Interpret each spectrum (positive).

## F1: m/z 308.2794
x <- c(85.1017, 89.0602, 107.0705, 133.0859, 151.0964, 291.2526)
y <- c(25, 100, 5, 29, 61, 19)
annotation <- c("C6H13+", NA, "C4H11O3+", NA, "C6H15O4+", NA)
Annotation: [M+NH4]+ of C16H34O4; a weak lead is 2-[2-(2-decoxyethoxy)ethoxy]ethanol, CCCCCCCCCCOCCOCCOCCO or something close to it. Observed at 10.3 min.
Chance of each structure for C16H34O4 [M+NH4]+: 2-[2-(2-decoxyethoxy)ethoxy]ethanol, CCCCCCCCCCOCCOCCOCCO (56%); 2-[2-[2-(8-methylnonoxy)ethoxy]ethoxy]ethanol, CC(C)CCCCCCCOCCOCCOCCO (11%); other (33%)

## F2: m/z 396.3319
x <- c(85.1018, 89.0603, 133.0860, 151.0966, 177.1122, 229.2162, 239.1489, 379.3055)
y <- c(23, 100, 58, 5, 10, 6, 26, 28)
annotation <- c("C6H13+", "C4H9O2+", "C6H13O3+", "C6H15O4+", "C8H17O4+", NA, "C10H23O6+", "C20H43O6+ (loss of NH3)")
Annotation: [M+NH4]+ of C20H42O6; a weak lead is 2-[2-[2-[2-(2-decoxyethoxy)ethoxy]ethoxy]ethoxy]ethanol, CCCCCCCCCCOCCOCCOCCOCCOCCO or something close to it. Observed at 10.3 min.
Chance of each structure for C20H42O6 [M+NH4]+: 2-[2-[2-[2-(2-decoxyethoxy)ethoxy]ethoxy]ethoxy]ethanol, CCCCCCCCCCOCCOCCOCCOCCOCCO (51%); CCCCC(C)CCCCOCCOCCOCCOCCOCCO (6%); CCCCCCC(C)CCOCCOCCOCCOCCOCCO (5%); CC(C)CCCCCCCOCCOCCOCCOCCOCCO (4%); CCCCCC(C)CCCOCCOCCOCCOCCOCCO (4%); other (30%)

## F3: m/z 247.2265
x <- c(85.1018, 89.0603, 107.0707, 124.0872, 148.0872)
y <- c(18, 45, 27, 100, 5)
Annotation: Ion C14H31O3+, likely [M+H]+ of C14H30O3; structure open. Observed at 10.4 min.

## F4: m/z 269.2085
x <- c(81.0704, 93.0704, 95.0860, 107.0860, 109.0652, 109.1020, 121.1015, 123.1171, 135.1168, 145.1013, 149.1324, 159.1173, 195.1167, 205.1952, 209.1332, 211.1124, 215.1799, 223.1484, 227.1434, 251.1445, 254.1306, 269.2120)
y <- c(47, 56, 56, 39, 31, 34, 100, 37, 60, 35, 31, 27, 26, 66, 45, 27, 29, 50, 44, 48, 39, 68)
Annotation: Tentative composition C14H30NaO3+. Another ion of the same compound would help confirm this. Observed at 10.4 min.

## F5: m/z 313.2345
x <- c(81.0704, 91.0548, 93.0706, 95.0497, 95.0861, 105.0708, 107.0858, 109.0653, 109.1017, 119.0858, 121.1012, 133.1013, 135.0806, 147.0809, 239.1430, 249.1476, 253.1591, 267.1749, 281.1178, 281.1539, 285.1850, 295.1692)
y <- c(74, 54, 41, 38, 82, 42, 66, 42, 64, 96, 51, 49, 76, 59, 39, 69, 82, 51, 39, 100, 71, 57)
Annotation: Fragments with one fitting formula: 109.1017 C8H13+, 109.0653 C7H9O+, 107.0858 C8H11+, 105.0708 C8H9+, 95.0861 C7H11+, 95.0497 C6H7O+, 93.0706 C7H9+, 91.0548 C7H7+, 81.0704 C6H9+. Possible markers: 91.0548 (benzyl or tropylium). Formula: undetermined. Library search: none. Observed at 10.4 min.

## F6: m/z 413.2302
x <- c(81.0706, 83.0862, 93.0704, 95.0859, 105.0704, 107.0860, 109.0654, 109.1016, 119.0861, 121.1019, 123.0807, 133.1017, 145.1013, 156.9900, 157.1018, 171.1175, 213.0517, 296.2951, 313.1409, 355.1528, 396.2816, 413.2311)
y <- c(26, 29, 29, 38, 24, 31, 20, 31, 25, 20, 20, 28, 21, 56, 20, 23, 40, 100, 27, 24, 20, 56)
annotation <- c("C6H9+", "C6H11+", "C7H9+", "C7H11+", "C8H9+", "C8H11+", "C7H9O+", "C8H13+", "C9H11+", "C9H13+", "C8H11O+", "C10H13+", "C11H13+", "C2H6O6P+", "C12H13+", "C13H15+", NA, NA, NA, "C14H28O8P+ (loss of C4H10)", NA, "precursor")
Annotation: Ion C18H38O8P+, likely [M+H]+ of C18H37O8P; structure open. A better scan would help confirm this. Observed at 10.4 min.
Chance of each structure for C18H37O8P [M+H]+: CCCCOCCOP(=O)(OCCOCCCC)OCC(=O)OCCCC (in silico) (14%); other (86%)

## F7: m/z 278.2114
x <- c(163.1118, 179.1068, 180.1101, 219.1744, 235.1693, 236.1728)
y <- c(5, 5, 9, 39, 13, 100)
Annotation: Tentative composition C17H28NO2+. Observed at 10.4 min.

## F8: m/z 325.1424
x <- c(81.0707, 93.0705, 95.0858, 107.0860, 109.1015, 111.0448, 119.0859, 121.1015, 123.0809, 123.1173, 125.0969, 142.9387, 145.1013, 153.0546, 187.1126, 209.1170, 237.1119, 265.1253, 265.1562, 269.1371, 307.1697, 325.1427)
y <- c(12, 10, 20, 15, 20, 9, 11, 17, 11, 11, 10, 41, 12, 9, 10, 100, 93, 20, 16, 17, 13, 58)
annotation <- c("C6H9+", "C7H9+", "C7H11+", "C8H11+", "C8H13+", "C6H7O2+", "C9H11+", "C9H13+", "C8H11O+", "C9H15+", "C8H13O+", NA, "C11H13+", "C8H9O3+", "C13H15O+", "C12H17O3+", NA, NA, NA, NA, NA, "precursor")
Annotation: Tentative composition C20H21O4+. A better scan would help confirm this. Observed at 10.4 min.

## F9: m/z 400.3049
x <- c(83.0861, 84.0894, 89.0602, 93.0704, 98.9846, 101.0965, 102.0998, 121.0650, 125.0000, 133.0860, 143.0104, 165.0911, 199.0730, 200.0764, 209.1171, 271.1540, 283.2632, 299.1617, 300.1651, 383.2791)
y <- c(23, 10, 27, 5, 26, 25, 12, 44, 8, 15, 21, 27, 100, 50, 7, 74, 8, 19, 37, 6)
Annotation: Ion C22H42NO5+, likely [M+NH4]+ of C22H38O5; structure open. Much of the strong signal is not assigned to this ion. Observed at 10.4 min.

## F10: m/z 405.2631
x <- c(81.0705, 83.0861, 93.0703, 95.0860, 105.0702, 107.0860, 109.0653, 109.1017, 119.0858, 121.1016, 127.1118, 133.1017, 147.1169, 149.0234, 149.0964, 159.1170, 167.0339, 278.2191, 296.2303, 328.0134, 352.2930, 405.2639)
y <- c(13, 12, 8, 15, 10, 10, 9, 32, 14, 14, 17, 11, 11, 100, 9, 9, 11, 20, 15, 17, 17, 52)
annotation <- c("C6H9+", "C6H11+", "C7H9+", "C7H11+", "C8H9+", "C8H11+", "C7H9O+", "C8H13+", "C9H11+", "C9H13+", "C8H15O+", "C10H13+", "C11H15+", "C8H5O3+", "C10H13O+", "C12H15+", "C8H7O4+", NA, NA, NA, NA, "precursor")
Annotation: Ion C24H37O5+, likely [M+H]+ of C24H36O5; structure open. Observed at 10.5 min.

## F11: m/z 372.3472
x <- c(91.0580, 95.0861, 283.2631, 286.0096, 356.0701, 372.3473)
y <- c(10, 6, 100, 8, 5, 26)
annotation <- c(NA, "C7H11+", "C18H35O2+ (loss of C4H11NO)", NA, NA, "precursor")
Annotation: [M]+ of C22H46NO3; a weak lead is 2-hexadecanoyloxyethyl-(2-hydroxyethyl)-dimethylazanium, CCCCCCCCCCCCCCCC(=O)OCC[N+](C)(C)CCO or something close to it. Observed at 10.5 min.
Chance of each structure for C22H46NO3 [M]+: 2-hexadecanoyloxyethyl-(2-hydroxyethyl)-dimethylazanium, CCCCCCCCCCCCCCCC(=O)OCC[N+](C)(C)CCO (69%); other (31%)

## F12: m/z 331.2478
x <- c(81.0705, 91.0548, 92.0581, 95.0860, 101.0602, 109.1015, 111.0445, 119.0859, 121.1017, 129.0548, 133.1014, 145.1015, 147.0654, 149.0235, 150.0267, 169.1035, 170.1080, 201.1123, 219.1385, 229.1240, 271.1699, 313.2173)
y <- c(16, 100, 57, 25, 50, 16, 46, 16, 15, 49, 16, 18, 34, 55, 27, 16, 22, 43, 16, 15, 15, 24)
annotation <- c("C6H9+", "C7H7+", NA, "C7H11+", "C5H9O2+", "C8H13+", "C6H7O2+", "C9H11+", "C9H13+", "C6H9O3+", "C10H13+", "C11H13+", "C6H11O4+", NA, NA, NA, NA, "C10H17O4+", NA, NA, NA, NA)
Annotation: Tentative composition C18H35O5+. Observed at 10.5 min.

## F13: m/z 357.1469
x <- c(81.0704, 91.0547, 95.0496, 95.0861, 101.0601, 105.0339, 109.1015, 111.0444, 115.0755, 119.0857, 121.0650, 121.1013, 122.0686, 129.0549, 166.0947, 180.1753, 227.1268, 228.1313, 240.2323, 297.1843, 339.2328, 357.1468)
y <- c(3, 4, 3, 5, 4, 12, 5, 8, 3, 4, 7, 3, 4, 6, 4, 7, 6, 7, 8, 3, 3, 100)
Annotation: Fragments with one fitting formula: 129.0549 C6H9O3+, 121.1013 C9H13+, 121.0650 C8H9O+, 119.0857 C9H11+, 115.0755 C6H11O2+, 111.0444 C6H7O2+, 109.1015 C8H13+, 101.0601 C5H9O2+, 95.0861 C7H11+, 95.0496 C6H7O+, 91.0547 C7H7+, 81.0704 C6H9+. Possible markers: 91.0547 (benzyl or tropylium). Formula: undetermined. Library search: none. Observed at 10.5 min.

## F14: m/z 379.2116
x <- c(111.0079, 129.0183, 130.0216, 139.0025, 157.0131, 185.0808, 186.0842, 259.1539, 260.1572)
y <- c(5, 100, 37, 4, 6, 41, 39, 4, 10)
annotation <- c("C5H3O3+", "C5H5O4+", NA, NA, "C6H5O5+", "C9H13O4+", NA, NA, NA)
Annotation: Ion C21H31O6+, likely [M+H]+ of C21H30O6; structure open. A better scan would help confirm this. Observed at 10.5 min.
Chance of each structure for C21H30O6 [M+H]+: 6-beta-Hydroxycortisol, CC12CCC(=O)C=C1C(O)CC1C2C(O)CC2(C)C1CCC2(O)C(=O)CO (17%); other (83%)

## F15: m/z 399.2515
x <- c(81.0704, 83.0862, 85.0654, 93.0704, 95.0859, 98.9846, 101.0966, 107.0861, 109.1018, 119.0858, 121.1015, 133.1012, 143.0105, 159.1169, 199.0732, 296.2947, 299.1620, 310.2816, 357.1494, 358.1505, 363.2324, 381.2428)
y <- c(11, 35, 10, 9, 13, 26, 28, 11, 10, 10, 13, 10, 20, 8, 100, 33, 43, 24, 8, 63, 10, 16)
annotation <- c("C6H9+", "C6H11+", "C5H9O+", "C7H9+", "C7H11+", "H4O4P+", "C6H13O+", "C8H11+", "C8H13+", "C9H11+", "C9H13+", "C10H13+", "C2H8O5P+", "C12H15+", "C6H16O5P+", NA, "C12H28O6P+", NA, NA, NA, NA, "C18H38O6P+ (loss of H2O)")
Annotation: [M+H]+ of C18H39O7P; best candidate, uncertain: Tri(butoxyethyl)phosphate, CCCCOCCOP(=O)(OCCOCCCC)OCCOCCCC. Class: Organic phosphoric acids and derivatives. Observed at 10.5 min.
Chance of each structure for C18H39O7P [M+H]+: Tri(butoxyethyl)phosphate, CCCCOCCOP(=O)(OCCOCCCC)OCCOCCCC (65%); tris[1-(2-methylpropoxy)ethyl] phosphate, CC(C)COC(C)OP(=O)(OC(C)OCC(C)C)OC(C)OCC(C)C (6%); other (29%)

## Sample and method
Source given for the study: environmental samples
Mass spectrometer: Q Exactive
Preparation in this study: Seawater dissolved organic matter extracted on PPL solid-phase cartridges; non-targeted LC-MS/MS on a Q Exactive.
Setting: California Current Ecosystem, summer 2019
Extract: PPL solid-phase extraction
Material: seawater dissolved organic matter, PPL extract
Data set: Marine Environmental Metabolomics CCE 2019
